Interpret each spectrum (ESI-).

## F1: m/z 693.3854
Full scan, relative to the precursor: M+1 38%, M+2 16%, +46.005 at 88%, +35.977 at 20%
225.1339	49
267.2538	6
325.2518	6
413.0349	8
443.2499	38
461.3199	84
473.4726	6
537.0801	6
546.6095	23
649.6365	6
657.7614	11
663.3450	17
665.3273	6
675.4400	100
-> Best ion formula, uncertain: C37H57O12-. Much of the strong signal is not assigned to this ion. Elutes at 82.0 min. Energy setting: 35.

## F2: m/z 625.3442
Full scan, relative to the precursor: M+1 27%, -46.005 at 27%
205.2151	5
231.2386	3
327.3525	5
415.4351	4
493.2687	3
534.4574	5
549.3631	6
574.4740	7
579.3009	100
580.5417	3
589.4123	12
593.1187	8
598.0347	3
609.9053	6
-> Best ion formula, uncertain: C29H53O14-. Estimated probability 0.54. Elutes at 86.6 min. Energy setting: 35.
Fragment ions: m/z 579.3009 C27H47O13- loss of C2H6O

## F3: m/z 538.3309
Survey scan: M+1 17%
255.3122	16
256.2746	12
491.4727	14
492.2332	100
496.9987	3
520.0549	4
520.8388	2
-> Best ion formula, uncertain: C26H49O11-. The selected precursor is its M+1 isotope peak. Elutes at 89.7 min. Energy setting: 35.

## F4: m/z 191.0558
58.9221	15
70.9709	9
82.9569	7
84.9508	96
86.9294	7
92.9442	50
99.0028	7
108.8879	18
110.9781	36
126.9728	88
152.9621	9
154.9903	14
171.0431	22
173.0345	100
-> Best ion formula, uncertain: C7H11O6-. Much of the strong signal is not assigned to this ion. Elutes at 77.8 min. Energy setting: 35.

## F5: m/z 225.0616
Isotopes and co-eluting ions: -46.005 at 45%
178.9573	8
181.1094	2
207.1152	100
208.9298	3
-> Best ion formula, uncertain: C7H13O8-. A better scan would help confirm this. Much of the strong signal is not assigned to this ion. Elutes at 88.1 min. Energy setting: 35.

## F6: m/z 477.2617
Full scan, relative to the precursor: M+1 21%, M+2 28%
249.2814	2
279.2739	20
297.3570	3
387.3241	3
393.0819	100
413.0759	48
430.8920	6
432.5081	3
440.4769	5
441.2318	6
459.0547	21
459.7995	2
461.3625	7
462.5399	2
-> Best ion formula, uncertain: C24H42ClO7-. Another ion of the same compound would help confirm this. Much of the strong signal is not assigned to this ion. Elutes at 83.9 min. Energy setting: 35.

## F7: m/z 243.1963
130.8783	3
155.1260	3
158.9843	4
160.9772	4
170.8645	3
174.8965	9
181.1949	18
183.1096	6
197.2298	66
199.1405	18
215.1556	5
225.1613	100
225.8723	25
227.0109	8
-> Best ion formula, uncertain: C14H27O3-. Much of the strong signal is not assigned to this ion. The spectrum may be mixed. Elutes at 81.4 min. Energy setting: 35.

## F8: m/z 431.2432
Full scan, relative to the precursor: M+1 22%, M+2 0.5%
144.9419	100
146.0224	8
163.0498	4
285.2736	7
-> Composition C25H35O6-; not identified further. A better scan would help confirm this. Much of the strong signal is not assigned to this ion. Elutes at 82.2 min. Energy setting: 35.

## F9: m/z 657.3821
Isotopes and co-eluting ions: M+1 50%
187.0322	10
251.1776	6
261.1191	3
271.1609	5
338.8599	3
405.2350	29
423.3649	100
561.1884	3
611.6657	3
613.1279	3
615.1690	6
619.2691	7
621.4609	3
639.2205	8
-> Unknown. Elutes at 86.6 min. Energy setting: 35.

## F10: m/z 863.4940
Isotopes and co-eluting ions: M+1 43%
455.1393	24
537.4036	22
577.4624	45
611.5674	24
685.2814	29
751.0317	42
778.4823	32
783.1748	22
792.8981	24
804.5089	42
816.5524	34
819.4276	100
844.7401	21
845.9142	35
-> Best ion formula, uncertain: C50H71O12-. Another ion of the same compound would help confirm this. Much of the strong signal is not assigned to this ion. Elutes at 83.3 min. Energy setting: 35.

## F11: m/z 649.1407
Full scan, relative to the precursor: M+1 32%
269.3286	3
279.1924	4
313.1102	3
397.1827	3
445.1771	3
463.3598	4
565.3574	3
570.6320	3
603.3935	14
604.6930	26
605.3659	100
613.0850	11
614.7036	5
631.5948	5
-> Best ion formula, uncertain: C29H29O17-. Much of the strong signal is not assigned to this ion. Elutes at 80.5 min. Energy setting: 35.

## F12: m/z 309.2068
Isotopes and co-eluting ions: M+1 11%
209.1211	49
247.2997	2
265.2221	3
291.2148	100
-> Best ion formula, uncertain: C18H29O4-. Much of the strong signal is not assigned to this ion. Elutes at 84.6 min. Energy setting: 35.

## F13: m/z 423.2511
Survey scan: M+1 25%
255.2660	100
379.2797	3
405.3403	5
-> Best ion formula, uncertain: C20H40O7P-. Much of the strong signal is not assigned to this ion. Elutes at 89.6 min. Energy setting: 35.

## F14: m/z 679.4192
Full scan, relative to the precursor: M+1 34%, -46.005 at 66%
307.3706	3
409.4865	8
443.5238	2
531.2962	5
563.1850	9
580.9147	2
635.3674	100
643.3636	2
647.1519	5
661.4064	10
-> Tentative formulas, best first: C43H53F2N4O-, score 0.71; C36H59N2O10-, score 0.12. Under C43H53F2N4O-: peaks explained: 661.4064 C43H51F2N4-, 531.2962 C32H37F2N4O-. Elutes at 81.9 min. Energy setting: 35.

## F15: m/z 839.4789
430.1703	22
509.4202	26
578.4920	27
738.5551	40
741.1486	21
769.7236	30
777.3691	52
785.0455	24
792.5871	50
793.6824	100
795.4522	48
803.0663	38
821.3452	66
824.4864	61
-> Best ion formula, uncertain: C44H71O15-. Much of the strong signal is not assigned to this ion. The spectrum may be mixed. Elutes at 87.7 min. Energy setting: 35.

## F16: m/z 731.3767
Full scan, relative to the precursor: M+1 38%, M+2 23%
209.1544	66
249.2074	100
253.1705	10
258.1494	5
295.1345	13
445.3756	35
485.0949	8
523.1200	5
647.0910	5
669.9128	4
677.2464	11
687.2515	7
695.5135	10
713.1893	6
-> Tentative formulas, best first: C38H55N2O12-, score 0.09. Elutes at 84.1 min. Energy setting: 35.

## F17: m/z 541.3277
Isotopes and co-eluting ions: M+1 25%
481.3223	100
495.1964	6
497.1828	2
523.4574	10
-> Tentative formulas, best first: C23H49N4O8S-, score 0.26. Elutes at 89.4 min. Energy setting: 35.

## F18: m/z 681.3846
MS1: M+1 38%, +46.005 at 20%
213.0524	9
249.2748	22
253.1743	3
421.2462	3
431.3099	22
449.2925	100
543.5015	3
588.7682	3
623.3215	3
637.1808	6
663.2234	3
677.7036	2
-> Best ion formula, uncertain: C36H57O12-. Estimated probability 0.57. Elutes at 85.8 min. Energy setting: 35.
Fragment ions: m/z 449.2925 C26H41O6-

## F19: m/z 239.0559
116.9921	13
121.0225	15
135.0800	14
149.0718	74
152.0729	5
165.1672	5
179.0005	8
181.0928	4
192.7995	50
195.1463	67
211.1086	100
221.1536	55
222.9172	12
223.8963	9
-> Best ion formula, uncertain: C11H11O6-. A better scan would help confirm this. Much of the strong signal is not assigned to this ion. Elutes at 81.3 min. Energy setting: 35.

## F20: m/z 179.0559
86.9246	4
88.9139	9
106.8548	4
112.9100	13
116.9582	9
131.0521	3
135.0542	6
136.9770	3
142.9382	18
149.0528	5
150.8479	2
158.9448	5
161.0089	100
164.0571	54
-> Best ion formula, uncertain: C6H11O6-. Much of the strong signal is not assigned to this ion. The spectrum may be mixed. Elutes at 78.0 min. Energy setting: 35.

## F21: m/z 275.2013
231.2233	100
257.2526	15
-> Composition C18H27O2-; not identified further. A better scan would help confirm this. Much of the strong signal is not assigned to this ion. Elutes at 83.3 min. Energy setting: 35.

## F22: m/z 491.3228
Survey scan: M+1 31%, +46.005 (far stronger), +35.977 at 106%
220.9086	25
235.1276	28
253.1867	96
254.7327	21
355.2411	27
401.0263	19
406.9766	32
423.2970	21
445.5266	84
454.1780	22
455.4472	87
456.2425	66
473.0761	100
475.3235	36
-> Best ion formula, uncertain: C25H47O9-. Another ion of the same compound would help confirm this. Much of the strong signal is not assigned to this ion. Elutes at 89.8 min. Energy setting: 35.

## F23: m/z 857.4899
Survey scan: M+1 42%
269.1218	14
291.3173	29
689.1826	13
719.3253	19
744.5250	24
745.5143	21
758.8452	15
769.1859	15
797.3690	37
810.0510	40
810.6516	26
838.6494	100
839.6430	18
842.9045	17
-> Best ion formula, uncertain: C44H73O16-. Much of the strong signal is not assigned to this ion. Elutes at 79.5 min. Energy setting: 35.

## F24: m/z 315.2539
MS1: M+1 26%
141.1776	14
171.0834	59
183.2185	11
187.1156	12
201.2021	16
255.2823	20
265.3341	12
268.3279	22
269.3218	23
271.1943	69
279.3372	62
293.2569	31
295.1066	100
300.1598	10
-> Best ion formula, uncertain: C18H35O4-. Much of the strong signal is not assigned to this ion. Elutes at 81.5 min. Energy setting: 35.

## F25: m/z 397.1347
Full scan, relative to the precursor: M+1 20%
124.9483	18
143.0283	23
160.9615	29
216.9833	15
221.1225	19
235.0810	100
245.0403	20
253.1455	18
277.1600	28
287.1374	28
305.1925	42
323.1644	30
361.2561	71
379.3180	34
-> Best ion formula, uncertain: C15H25O12-. A better scan would help confirm this. Much of the strong signal is not assigned to this ion. Elutes at 79.1 min. Energy setting: 35.

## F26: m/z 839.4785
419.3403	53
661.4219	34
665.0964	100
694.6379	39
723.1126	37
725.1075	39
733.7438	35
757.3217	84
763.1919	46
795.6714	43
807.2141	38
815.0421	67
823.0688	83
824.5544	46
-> Best ion formula, uncertain: C44H71O15-. Much of the strong signal is not assigned to this ion. The spectrum may be mixed. Elutes at 88.5 min. Energy setting: 35.

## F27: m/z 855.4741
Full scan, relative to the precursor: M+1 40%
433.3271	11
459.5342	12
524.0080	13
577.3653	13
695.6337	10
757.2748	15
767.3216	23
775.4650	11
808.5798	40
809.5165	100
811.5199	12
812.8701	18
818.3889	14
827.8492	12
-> Best ion formula, uncertain: C44H71O16-. Much of the strong signal is not assigned to this ion. Elutes at 87.3 min. Energy setting: 35.

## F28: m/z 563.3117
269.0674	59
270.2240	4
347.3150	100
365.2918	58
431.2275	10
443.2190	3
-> Tentative formulas, best first: C25H47N4O8S-, score 0.50. If right, neutral C25H48N4O8S, [M-H]-. The spectrum may be mixed. Elutes at 88.9 min. Energy setting: 35.

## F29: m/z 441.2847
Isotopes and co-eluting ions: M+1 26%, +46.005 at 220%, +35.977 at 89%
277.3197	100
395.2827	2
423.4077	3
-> Best ion formula, uncertain: C24H41O7-. A better scan would help confirm this. Much of the strong signal is not assigned to this ion. Elutes at 83.9 min. Energy setting: 35.

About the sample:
Listed for the study as a whole: Petroselinum crispum, blank sample
Instrument: LTQ-FT (Thermo Fisher Scientific)
This injection: cultivar: Paramount; tissue: shoot; treatment: cultivation shelf grown, 15N labeled
Dataset: LC-MS analysis of parsley
